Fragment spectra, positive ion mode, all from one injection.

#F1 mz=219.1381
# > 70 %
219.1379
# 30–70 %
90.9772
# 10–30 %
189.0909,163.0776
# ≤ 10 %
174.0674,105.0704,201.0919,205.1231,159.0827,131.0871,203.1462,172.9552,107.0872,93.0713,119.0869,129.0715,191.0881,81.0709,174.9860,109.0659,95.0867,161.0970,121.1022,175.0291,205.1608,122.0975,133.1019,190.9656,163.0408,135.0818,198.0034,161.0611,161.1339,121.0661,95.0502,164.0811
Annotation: Best ion formula, uncertain: C14H19O2+. RT 261 s.

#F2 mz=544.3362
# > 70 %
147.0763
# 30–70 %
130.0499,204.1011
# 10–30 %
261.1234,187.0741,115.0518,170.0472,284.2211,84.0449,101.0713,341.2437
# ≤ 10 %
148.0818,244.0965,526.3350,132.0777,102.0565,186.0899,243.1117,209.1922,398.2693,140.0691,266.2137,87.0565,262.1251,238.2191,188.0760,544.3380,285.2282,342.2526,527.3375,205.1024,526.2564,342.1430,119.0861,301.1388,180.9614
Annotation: Low-mass fragments fit 147.0763 C5H11N2O3+, 130.0499 C5H8NO3+, 101.0713 C4H9N2O+, 84.0449 C4H6NO+. RT 263 s.

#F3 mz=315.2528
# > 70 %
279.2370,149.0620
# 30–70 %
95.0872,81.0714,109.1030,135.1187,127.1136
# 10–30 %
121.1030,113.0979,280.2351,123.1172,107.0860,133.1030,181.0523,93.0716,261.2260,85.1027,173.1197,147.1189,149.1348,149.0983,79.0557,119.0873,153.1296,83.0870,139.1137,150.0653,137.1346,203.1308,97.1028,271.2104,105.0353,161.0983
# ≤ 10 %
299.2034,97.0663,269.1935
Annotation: The ion is C18H35O4+. Another ion of the same compound would help confirm this. Much of the strong signal is not assigned to this ion. RT 265 s.

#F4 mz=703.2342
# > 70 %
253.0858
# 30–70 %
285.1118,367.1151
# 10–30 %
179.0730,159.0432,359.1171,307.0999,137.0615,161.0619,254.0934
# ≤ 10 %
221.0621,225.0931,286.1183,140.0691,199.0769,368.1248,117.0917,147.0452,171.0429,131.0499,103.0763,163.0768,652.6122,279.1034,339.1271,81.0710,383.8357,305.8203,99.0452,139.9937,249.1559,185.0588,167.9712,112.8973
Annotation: Low-mass fragments fit 117.0917 C6H13O2+, 103.0763 C5H11O2+. RT 267 s.

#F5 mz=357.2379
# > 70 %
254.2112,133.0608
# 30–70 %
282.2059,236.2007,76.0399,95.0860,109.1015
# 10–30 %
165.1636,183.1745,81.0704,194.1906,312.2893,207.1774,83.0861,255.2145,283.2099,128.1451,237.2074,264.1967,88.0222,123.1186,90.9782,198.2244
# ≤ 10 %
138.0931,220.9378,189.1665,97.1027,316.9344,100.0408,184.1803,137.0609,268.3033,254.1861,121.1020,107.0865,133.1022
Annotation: Likely formula C18H32N2O5 ([M+H]+, ion C18H33N2O5+). Class: Carboxylic acids and derivatives. RT 268 s.
Assigned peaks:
- 76.0399: C2H6NO2+
- 81.0704: C6H9+
- 83.0861: C6H11+
- 95.0860: C7H11+
- 107.0865: C8H11+
- 109.1015: C8H13+
- 121.1020: C9H13+
- 133.0608: C4H9N2O3+
- 133.1022: C10H13+
- 137.0609: C8H9O2+
- 165.1636: C12H21+ (C6H12N2O5 lost)
- 183.1745: C12H23O+ (C6H10N2O4 lost)
- 194.1906: C13H24N+ (C5H9NO5 lost)
- 236.2007: C15H26NO+ (C3H7NO4 lost)
- 254.2112: C15H28NO2+ (C3H5NO3 lost)
- 264.1967: C16H26NO2+ (C2H7NO3 lost)
- 282.2059: C16H28NO3+ (C2H5NO2 lost)

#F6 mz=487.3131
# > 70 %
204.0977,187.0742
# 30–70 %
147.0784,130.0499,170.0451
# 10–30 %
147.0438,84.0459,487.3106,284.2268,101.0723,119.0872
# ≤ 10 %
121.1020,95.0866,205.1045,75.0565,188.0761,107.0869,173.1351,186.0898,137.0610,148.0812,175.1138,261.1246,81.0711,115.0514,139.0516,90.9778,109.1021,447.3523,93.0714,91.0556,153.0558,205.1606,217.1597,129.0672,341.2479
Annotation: Low-mass fragments fit 130.0499 C5H8NO3+, 121.1020 C9H13+, 95.0866 C7H11+. RT 269 s.

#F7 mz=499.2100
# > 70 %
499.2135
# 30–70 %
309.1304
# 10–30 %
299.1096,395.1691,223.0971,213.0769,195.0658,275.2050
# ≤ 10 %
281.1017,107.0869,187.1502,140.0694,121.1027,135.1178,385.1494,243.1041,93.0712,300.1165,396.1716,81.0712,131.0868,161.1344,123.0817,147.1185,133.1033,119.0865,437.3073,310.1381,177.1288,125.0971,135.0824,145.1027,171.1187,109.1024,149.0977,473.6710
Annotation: Low-mass fragments fit 135.1178 C10H15+, 131.0868 C10H11+, 125.0971 C8H13O+, 119.0865 C9H11+, 109.1024 C8H13+. RT 272 s.

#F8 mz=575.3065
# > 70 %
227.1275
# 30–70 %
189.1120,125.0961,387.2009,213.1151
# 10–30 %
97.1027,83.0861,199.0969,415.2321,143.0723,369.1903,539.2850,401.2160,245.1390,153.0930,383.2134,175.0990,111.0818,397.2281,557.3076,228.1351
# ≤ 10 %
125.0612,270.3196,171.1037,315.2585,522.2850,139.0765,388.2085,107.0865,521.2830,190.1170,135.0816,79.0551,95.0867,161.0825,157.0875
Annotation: Best ion formula, uncertain: C28H47O12+. RT 273 s.
Assigned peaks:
- 83.0861: C6H11+
- 107.0865: C8H11+
- 125.0961: C8H13O+
- 139.0765: C8H11O2+
- 189.1120: C9H17O4+
- 199.0969: C10H15O4+
- 227.1275: C12H19O4+
- 245.1390: C12H21O5+
- 369.1903: C19H29O7+
- 387.2009: C19H31O8+ (C9H16O4 lost)
- 401.2160: C20H33O8+ (C8H14O4 lost)
- 415.2321: C21H35O8+ (C7H12O4 lost)
- 539.2850: C28H43O10+ (2 H2O lost)

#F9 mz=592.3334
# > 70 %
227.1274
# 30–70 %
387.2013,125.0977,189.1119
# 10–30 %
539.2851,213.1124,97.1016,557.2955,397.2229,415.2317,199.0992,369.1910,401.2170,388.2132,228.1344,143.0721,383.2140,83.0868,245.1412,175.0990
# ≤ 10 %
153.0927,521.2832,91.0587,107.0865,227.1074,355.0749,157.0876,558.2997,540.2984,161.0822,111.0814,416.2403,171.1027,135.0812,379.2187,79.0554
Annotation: Best ion formula, uncertain: C28H50NO12+. RT 273 s.
Assigned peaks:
- 97.1016: C7H13+
- 107.0865: C8H11+
- 111.0814: C7H11O+
- 135.0812: C9H11O+
- 161.0822: C7H13O4+
- 171.1027: C9H15O3+
- 175.0990: C11H13NO+•
- 189.1119: C9H17O4+
- 199.0992: C13H13NO+•
- 213.1124: C11H17O4+
- 227.1074: C15H15O2+
- 227.1274: C12H19O4+
- 245.1412: C15H19NO2+•
- 369.1910: C19H29O7+
- 387.2013: C19H31O8+
- 397.2229: C21H33O7+ (C7H17NO5 lost)
- 401.2170: C20H33O8+ (C8H17NO4 lost)
- 415.2317: C21H35O8+ (C7H15NO4 lost)
- 539.2851: C28H43O10+ (2 H2O + NH3 lost)
- 557.2955: C28H45O11+ (H2O + NH3 lost)

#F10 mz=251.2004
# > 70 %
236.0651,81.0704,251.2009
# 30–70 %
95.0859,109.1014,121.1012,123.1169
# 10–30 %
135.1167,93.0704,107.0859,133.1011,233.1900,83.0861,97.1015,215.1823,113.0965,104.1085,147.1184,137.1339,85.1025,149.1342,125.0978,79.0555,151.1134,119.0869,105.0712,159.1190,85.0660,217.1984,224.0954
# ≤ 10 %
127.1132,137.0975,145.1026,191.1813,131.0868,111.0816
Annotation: The ion is C16H27O2+. RT 274 s.
Assigned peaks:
- 81.0704: C6H9+ (C10H18O2 lost)
- 83.0861: C6H11+ (C10H16O2 lost)
- 85.0660: C5H9O+ (C11H18O lost)
- 93.0704: C7H9+ (C9H18O2 lost)
- 95.0859: C7H11+ (C9H16O2 lost)
- 97.1015: C7H13+ (C9H14O2 lost)
- 107.0859: C8H11+ (C8H16O2 lost)
- 109.1014: C8H13+ (C8H14O2 lost)
- 111.0816: C7H11O+ (C9H16O lost)
- 113.0965: C7H13O+ (C9H14O lost)
- 121.1012: C9H13+ (C7H14O2 lost)
- 123.1169: C9H15+ (C7H12O2 lost)
- 131.0868: C10H11+ (C6H16O2 lost)
- 133.1011: C10H13+ (C6H14O2 lost)
- 135.1167: C10H15+ (C6H12O2 lost)
- 233.1900: C16H25O+ (H2O lost)
- 251.2009: C16H27O2+ (precursor)

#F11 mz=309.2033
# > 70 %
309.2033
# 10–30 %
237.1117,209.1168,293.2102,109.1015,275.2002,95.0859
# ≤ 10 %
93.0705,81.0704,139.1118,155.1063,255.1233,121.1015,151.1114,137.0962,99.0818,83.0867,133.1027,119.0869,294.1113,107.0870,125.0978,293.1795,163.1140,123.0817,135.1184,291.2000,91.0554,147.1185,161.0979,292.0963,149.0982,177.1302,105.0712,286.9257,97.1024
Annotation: Best ion formula, uncertain: C16H30NaO4+. Another ion of the same compound would help confirm this. RT 274 s.

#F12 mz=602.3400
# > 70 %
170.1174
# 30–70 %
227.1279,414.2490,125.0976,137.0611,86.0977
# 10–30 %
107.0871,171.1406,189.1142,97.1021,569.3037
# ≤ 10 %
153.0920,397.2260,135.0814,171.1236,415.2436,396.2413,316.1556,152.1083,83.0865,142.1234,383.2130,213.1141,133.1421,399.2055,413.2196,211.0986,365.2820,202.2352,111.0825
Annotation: Low-mass fragments fit 152.1083 C9H14NO+, 142.1234 C8H16NO+, 135.0814 C9H11O+, 97.1021 C7H13+, 83.0865 C6H11+. RT 275 s.

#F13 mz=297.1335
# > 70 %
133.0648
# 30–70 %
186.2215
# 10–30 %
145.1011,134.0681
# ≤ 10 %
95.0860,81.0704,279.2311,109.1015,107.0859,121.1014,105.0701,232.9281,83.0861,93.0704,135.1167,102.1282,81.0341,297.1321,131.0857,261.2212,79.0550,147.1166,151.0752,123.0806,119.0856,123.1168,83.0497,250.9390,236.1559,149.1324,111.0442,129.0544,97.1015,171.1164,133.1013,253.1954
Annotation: Best ion formula, uncertain: C15H21O6+. This scan alone may not settle the call. RT 276 s.
Assigned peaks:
- 81.0704: C6H9+
- 95.0860: C7H11+
- 107.0859: C8H11+ (C7H10O6 lost)
- 109.1015: C8H13+ (C7H8O6 lost)
- 133.0648: C9H9O+ (C6H12O5 lost)
- 145.1011: C11H13+ (C4H8O6 lost)
- 297.1321: C15H21O6+ (precursor)

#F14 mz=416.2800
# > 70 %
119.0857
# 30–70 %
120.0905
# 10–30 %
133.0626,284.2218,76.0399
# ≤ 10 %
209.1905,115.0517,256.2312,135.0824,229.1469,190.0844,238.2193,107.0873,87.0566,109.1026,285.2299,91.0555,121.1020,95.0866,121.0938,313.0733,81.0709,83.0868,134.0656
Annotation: Low-mass fragments fit 119.0857 C9H11+, 76.0399 C2H6NO2+. RT 278 s.

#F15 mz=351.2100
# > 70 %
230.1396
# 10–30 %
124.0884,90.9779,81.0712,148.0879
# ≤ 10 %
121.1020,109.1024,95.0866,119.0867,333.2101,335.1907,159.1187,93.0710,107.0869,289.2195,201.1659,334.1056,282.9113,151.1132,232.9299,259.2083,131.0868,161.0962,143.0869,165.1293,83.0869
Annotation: Low-mass fragments fit 121.1020 C9H13+, 119.0867 C9H11+, 109.1024 C8H13+, 95.0866 C7H11+, 93.0710 C7H9+. RT 279 s.

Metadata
Organism listed for the study: Homo sapiens
Mass spectrometer: Q Exactive
Preparation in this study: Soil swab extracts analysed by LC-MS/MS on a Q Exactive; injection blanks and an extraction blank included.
Time: 10 days since placement
Material: soil beneath corpse left hip
Setting: pine forest
Health: post rupture
Treatment: corpse decomposition
Title: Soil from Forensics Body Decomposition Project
